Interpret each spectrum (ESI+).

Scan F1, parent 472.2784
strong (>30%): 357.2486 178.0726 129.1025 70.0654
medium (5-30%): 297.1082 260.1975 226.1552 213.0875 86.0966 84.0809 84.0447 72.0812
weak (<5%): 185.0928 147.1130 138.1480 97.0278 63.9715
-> Fragments with one fitting formula: 129.1025 C6H13N2O+, 86.0966 C5H12N+, 84.0809 C5H10N+, 84.0447 C4H6NO+, 72.0812 C4H10N+, 70.0654 C4H8N+. No confident formula. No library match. It comes off at 1.2 min.

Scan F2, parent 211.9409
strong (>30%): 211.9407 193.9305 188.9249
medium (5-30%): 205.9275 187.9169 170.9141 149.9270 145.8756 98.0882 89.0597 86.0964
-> Likely inorganic or metal-containing ion. It comes off at 1.7 min.

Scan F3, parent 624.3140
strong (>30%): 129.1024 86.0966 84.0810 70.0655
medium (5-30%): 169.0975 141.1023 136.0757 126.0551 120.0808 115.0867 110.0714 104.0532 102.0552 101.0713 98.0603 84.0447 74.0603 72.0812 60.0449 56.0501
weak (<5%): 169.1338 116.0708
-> Fragments with one fitting formula: 169.0975 C8H13N2O2+, 129.1024 C6H13N2O+, 120.0808 C8H10N+, 115.0867 C5H11N2O+, 110.0714 C5H8N3+, 102.0552 C4H8NO2+, 101.0713 C4H9N2O+, 98.0603 C5H8NO+, 86.0966 C5H12N+, 84.0810 C5H10N+, 84.0447 C4H6NO+, 74.0603 C3H8NO+, 72.0812 C4H10N+, 70.0655 C4H8N+, 60.0449 C2H6NO+, 56.0501 C3H6N+. No confident formula. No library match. It comes off at 2.7 min.

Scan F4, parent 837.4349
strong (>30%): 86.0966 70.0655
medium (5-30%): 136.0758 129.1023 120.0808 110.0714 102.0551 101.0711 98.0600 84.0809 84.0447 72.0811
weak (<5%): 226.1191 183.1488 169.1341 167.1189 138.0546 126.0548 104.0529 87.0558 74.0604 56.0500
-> Fragments with one fitting formula: 120.0808 C8H10N+, 110.0714 C5H8N3+, 102.0551 C4H8NO2+, 101.0711 C4H9N2O+, 86.0966 C5H12N+, 84.0809 C5H10N+, 84.0447 C4H6NO+, 72.0811 C4H10N+, 70.0655 C4H8N+. No confident formula. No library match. It comes off at 3.3 min.

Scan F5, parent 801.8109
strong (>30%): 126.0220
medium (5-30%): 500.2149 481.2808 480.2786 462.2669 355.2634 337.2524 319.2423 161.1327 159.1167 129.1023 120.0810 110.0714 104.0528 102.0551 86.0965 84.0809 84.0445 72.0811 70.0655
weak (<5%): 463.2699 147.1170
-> Fragments with one fitting formula: 161.1327 C12H17+, 159.1167 C12H15+, 120.0810 C8H10N+, 102.0551 C4H8NO2+, 86.0965 C5H12N+, 84.0809 C5H10N+, 84.0445 C4H6NO+, 72.0811 C4H10N+, 70.0655 C4H8N+. No confident formula. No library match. It comes off at 3.8 min.

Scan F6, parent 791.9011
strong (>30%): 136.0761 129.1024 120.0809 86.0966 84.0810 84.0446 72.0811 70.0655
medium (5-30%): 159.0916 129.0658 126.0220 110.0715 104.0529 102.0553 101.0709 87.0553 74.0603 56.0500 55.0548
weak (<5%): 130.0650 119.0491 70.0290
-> Fragments with one fitting formula: 159.0916 C10H11N2+, 136.0761 C8H10NO+, 129.0658 C5H9N2O2+, 120.0809 C8H10N+, 102.0553 C4H8NO2+, 101.0709 C4H9N2O+, 87.0553 C3H7N2O+, 86.0966 C5H12N+, 84.0810 C5H10N+, 84.0446 C4H6NO+, 74.0603 C3H8NO+, 72.0811 C4H10N+, 70.0655 C4H8N+, 56.0500 C3H6N+, 55.0548 C4H7+. No confident formula. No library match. It comes off at 3.9 min.

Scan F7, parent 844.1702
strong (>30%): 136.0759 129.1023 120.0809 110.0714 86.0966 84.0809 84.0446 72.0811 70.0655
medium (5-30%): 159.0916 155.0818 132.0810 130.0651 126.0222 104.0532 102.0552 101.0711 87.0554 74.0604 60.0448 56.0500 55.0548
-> Fragments with one fitting formula: 159.0916 C10H11N2+, 155.0818 C7H11N2O2+, 136.0759 C8H10NO+, 132.0810 C9H10N+, 130.0651 C9H8N+, 120.0809 C8H10N+, 110.0714 C5H8N3+, 102.0552 C4H8NO2+, 101.0711 C4H9N2O+, 87.0554 C3H7N2O+, 86.0966 C5H12N+, 84.0809 C5H10N+, 84.0446 C4H6NO+, 74.0604 C3H8NO+, 72.0811 C4H10N+, 70.0655 C4H8N+, 60.0448 C2H6NO+, 56.0500 C3H6N+, 55.0548 C4H7+. No confident formula. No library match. It comes off at 3.9 min.

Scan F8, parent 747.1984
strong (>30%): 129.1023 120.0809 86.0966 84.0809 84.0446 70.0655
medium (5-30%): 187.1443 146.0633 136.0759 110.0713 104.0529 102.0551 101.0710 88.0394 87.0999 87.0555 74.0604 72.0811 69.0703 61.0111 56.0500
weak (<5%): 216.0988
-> Fragments with one fitting formula: 136.0759 C8H10NO+, 120.0809 C8H10N+, 110.0713 C5H8N3+, 102.0551 C4H8NO2+, 101.0710 C4H9N2O+, 88.0394 C3H6NO2+, 87.0555 C3H7N2O+, 86.0966 C5H12N+, 84.0809 C5H10N+, 84.0446 C4H6NO+, 74.0604 C3H8NO+, 72.0811 C4H10N+, 70.0655 C4H8N+, 69.0703 C5H9+, 56.0500 C3H6N+. No confident formula. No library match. It comes off at 4.0 min.

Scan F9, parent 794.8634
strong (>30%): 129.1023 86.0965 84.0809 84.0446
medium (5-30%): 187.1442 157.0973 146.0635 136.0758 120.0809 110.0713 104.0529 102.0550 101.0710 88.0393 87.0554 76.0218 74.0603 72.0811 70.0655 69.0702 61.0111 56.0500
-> Fragments with one fitting formula: 120.0809 C8H10N+, 110.0713 C5H8N3+, 102.0550 C4H8NO2+, 101.0710 C4H9N2O+, 88.0393 C3H6NO2+, 87.0554 C3H7N2O+, 86.0965 C5H12N+, 84.0809 C5H10N+, 84.0446 C4H6NO+, 74.0603 C3H8NO+, 72.0811 C4H10N+, 70.0655 C4H8N+, 69.0702 C5H9+, 56.0500 C3H6N+. No confident formula. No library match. It comes off at 4.0 min.

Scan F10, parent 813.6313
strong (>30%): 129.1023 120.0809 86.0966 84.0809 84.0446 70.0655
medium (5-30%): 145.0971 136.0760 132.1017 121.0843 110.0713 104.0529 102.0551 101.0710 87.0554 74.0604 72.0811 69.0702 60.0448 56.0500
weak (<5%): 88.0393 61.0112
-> Fragments with one fitting formula: 145.0971 C6H13N2O2+, 136.0760 C8H10NO+, 120.0809 C8H10N+, 110.0713 C5H8N3+, 102.0551 C4H8NO2+, 101.0710 C4H9N2O+, 87.0554 C3H7N2O+, 86.0966 C5H12N+, 84.0809 C5H10N+, 84.0446 C4H6NO+, 74.0604 C3H8NO+, 72.0811 C4H10N+, 70.0655 C4H8N+, 69.0702 C5H9+, 60.0448 C2H6NO+, 56.0500 C3H6N+. No confident formula. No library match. It comes off at 4.0 min.

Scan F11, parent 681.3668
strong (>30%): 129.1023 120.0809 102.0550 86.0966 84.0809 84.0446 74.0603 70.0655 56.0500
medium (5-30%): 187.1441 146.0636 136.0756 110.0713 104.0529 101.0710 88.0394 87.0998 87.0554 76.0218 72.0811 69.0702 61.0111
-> Fragments with one fitting formula: 120.0809 C8H10N+, 110.0713 C5H8N3+, 102.0550 C4H8NO2+, 101.0710 C4H9N2O+, 88.0394 C3H6NO2+, 87.0554 C3H7N2O+, 86.0966 C5H12N+, 84.0809 C5H10N+, 84.0446 C4H6NO+, 74.0603 C3H8NO+, 72.0811 C4H10N+, 70.0655 C4H8N+, 69.0702 C5H9+, 56.0500 C3H6N+. No confident formula. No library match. It comes off at 4.0 min.

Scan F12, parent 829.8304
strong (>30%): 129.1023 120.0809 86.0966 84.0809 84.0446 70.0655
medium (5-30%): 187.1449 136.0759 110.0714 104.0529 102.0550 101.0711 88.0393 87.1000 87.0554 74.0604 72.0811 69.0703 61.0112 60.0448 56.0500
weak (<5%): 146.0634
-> Fragments with one fitting formula: 136.0759 C8H10NO+, 120.0809 C8H10N+, 102.0550 C4H8NO2+, 101.0711 C4H9N2O+, 88.0393 C3H6NO2+, 87.0554 C3H7N2O+, 86.0966 C5H12N+, 84.0809 C5H10N+, 84.0446 C4H6NO+, 74.0604 C3H8NO+, 72.0811 C4H10N+, 70.0655 C4H8N+, 69.0703 C5H9+, 60.0448 C2H6NO+, 56.0500 C3H6N+. No confident formula. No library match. It comes off at 4.0 min.

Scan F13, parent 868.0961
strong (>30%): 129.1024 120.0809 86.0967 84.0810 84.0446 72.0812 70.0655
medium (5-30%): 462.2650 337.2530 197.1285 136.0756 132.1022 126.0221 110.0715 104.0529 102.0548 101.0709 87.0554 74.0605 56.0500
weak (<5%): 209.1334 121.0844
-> Fragments with one fitting formula: 132.1022 C6H14NO2+, 129.1024 C6H13N2O+, 120.0809 C8H10N+, 102.0548 C4H8NO2+, 101.0709 C4H9N2O+, 87.0554 C3H7N2O+, 86.0967 C5H12N+, 84.0810 C5H10N+, 84.0446 C4H6NO+, 74.0605 C3H8NO+, 72.0812 C4H10N+, 70.0655 C4H8N+, 56.0500 C3H6N+. No confident formula. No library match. It comes off at 4.1 min.

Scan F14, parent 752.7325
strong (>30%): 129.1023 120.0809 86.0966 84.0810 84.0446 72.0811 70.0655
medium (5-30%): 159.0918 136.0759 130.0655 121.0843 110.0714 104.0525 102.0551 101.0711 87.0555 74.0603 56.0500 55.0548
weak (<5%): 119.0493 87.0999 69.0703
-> Fragments with one fitting formula: 159.0918 C10H11N2+, 136.0759 C8H10NO+, 130.0655 C9H8N+, 120.0809 C8H10N+, 102.0551 C4H8NO2+, 101.0711 C4H9N2O+, 87.0555 C3H7N2O+, 86.0966 C5H12N+, 84.0810 C5H10N+, 84.0446 C4H6NO+, 74.0603 C3H8NO+, 72.0811 C4H10N+, 70.0655 C4H8N+, 56.0500 C3H6N+, 55.0548 C4H7+. No confident formula. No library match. It comes off at 4.3 min.

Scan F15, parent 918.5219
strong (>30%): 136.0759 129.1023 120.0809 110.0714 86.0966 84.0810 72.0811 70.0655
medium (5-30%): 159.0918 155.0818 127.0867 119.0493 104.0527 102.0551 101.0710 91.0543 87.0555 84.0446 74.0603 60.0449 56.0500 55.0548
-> Fragments with one fitting formula: 159.0918 C10H11N2+, 155.0818 C7H11N2O2+, 136.0759 C8H10NO+, 120.0809 C8H10N+, 110.0714 C5H8N3+, 102.0551 C4H8NO2+, 101.0710 C4H9N2O+, 91.0543 C7H7+, 87.0555 C3H7N2O+, 86.0966 C5H12N+, 84.0810 C5H10N+, 84.0446 C4H6NO+, 74.0603 C3H8NO+, 72.0811 C4H10N+, 70.0655 C4H8N+, 60.0449 C2H6NO+, 56.0500 C3H6N+, 55.0548 C4H7+. No confident formula. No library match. It comes off at 4.4 min.

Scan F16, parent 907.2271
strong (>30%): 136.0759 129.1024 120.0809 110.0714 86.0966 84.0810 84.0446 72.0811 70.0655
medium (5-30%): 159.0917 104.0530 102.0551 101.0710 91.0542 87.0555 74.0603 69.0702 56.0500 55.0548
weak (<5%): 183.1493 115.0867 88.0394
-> Fragments with one fitting formula: 159.0917 C10H11N2+, 136.0759 C8H10NO+, 120.0809 C8H10N+, 110.0714 C5H8N3+, 102.0551 C4H8NO2+, 101.0710 C4H9N2O+, 91.0542 C7H7+, 87.0555 C3H7N2O+, 86.0966 C5H12N+, 84.0810 C5H10N+, 84.0446 C4H6NO+, 74.0603 C3H8NO+, 72.0811 C4H10N+, 70.0655 C4H8N+, 69.0702 C5H9+, 56.0500 C3H6N+, 55.0548 C4H7+. No confident formula. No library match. It comes off at 4.4 min.

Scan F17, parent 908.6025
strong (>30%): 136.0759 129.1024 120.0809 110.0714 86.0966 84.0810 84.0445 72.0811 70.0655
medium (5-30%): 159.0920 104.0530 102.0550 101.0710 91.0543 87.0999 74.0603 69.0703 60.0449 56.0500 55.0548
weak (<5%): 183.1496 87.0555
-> Ion formula probably C52H82N3O10+. Another ion of the same compound would help confirm this. It comes off at 4.4 min.
Fragment ions: 183.1496: C10H19N2O+; 159.0920: C10H11N2+; 136.0759: C8H10NO+; 129.1024: C6H13N2O+; 120.0809: C8H10N+; 110.0714: C5H8N3+; 102.0550: C4H8NO2+; 101.0710: C4H9N2O+; 91.0543: C7H7+; 87.0555: C3H7N2O+; 86.0966: C5H12N+; 84.0810: C5H10N+; 84.0445: C4H6NO+; 74.0603: C3H8NO+; 72.0811: C4H10N+; 70.0655: C4H8N+; 69.0703: C5H9+; 60.0449: C2H6NO+; 56.0500: C3H6N+; 55.0548: C4H7+

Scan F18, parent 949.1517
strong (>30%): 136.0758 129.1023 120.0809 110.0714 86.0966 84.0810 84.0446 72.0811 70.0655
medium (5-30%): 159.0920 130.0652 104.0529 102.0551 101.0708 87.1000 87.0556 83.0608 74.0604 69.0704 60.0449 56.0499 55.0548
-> Fragments with one fitting formula: 159.0920 C10H11N2+, 130.0652 C9H8N+, 120.0809 C8H10N+, 102.0551 C4H8NO2+, 101.0708 C4H9N2O+, 87.0556 C3H7N2O+, 86.0966 C5H12N+, 84.0810 C5H10N+, 84.0446 C4H6NO+, 83.0608 C4H7N2+, 74.0604 C3H8NO+, 72.0811 C4H10N+, 70.0655 C4H8N+, 69.0704 C5H9+, 60.0449 C2H6NO+, 56.0499 C3H6N+, 55.0548 C4H7+. No confident formula. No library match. It comes off at 4.5 min.

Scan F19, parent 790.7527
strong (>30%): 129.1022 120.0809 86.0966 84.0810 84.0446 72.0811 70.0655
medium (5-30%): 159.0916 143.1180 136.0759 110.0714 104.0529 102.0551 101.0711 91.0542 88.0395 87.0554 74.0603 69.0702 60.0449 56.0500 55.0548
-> Fragments with one fitting formula: 159.0916 C10H11N2+, 136.0759 C8H10NO+, 120.0809 C8H10N+, 110.0714 C5H8N3+, 102.0551 C4H8NO2+, 101.0711 C4H9N2O+, 91.0542 C7H7+, 88.0395 C3H6NO2+, 87.0554 C3H7N2O+, 86.0966 C5H12N+, 84.0810 C5H10N+, 84.0446 C4H6NO+, 74.0603 C3H8NO+, 72.0811 C4H10N+, 70.0655 C4H8N+, 69.0702 C5H9+, 60.0449 C2H6NO+, 56.0500 C3H6N+, 55.0548 C4H7+. No confident formula. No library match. It comes off at 4.6 min.

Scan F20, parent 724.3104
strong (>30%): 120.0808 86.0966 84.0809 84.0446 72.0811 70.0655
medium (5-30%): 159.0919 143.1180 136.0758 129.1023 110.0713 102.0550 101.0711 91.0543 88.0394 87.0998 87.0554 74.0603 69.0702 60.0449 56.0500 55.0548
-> Fragments with one fitting formula: 159.0919 C10H11N2+, 120.0808 C8H10N+, 110.0713 C5H8N3+, 102.0550 C4H8NO2+, 101.0711 C4H9N2O+, 91.0543 C7H7+, 88.0394 C3H6NO2+, 87.0554 C3H7N2O+, 86.0966 C5H12N+, 84.0809 C5H10N+, 84.0446 C4H6NO+, 74.0603 C3H8NO+, 72.0811 C4H10N+, 70.0655 C4H8N+, 69.0702 C5H9+, 60.0449 C2H6NO+, 56.0500 C3H6N+, 55.0548 C4H7+. No confident formula. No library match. It comes off at 4.6 min.

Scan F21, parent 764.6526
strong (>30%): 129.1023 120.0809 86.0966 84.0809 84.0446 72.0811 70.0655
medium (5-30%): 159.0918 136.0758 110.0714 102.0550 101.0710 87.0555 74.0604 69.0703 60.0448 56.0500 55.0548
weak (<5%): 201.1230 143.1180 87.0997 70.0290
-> Fragments with one fitting formula: 159.0918 C10H11N2+, 120.0809 C8H10N+, 102.0550 C4H8NO2+, 101.0710 C4H9N2O+, 87.0555 C3H7N2O+, 86.0966 C5H12N+, 84.0809 C5H10N+, 84.0446 C4H6NO+, 74.0604 C3H8NO+, 72.0811 C4H10N+, 70.0655 C4H8N+, 69.0703 C5H9+, 60.0448 C2H6NO+, 56.0500 C3H6N+, 55.0548 C4H7+. No confident formula. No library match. It comes off at 4.6 min.

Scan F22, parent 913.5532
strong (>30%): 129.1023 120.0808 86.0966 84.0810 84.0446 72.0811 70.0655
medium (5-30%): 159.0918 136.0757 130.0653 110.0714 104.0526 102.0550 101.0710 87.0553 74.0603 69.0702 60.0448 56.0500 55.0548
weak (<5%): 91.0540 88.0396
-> Fragments with one fitting formula: 159.0918 C10H11N2+, 130.0653 C9H8N+, 120.0808 C8H10N+, 110.0714 C5H8N3+, 102.0550 C4H8NO2+, 101.0710 C4H9N2O+, 87.0553 C3H7N2O+, 86.0966 C5H12N+, 84.0810 C5H10N+, 84.0446 C4H6NO+, 74.0603 C3H8NO+, 72.0811 C4H10N+, 70.0655 C4H8N+, 69.0702 C5H9+, 60.0448 C2H6NO+, 56.0500 C3H6N+, 55.0548 C4H7+. No confident formula. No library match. It comes off at 4.8 min.
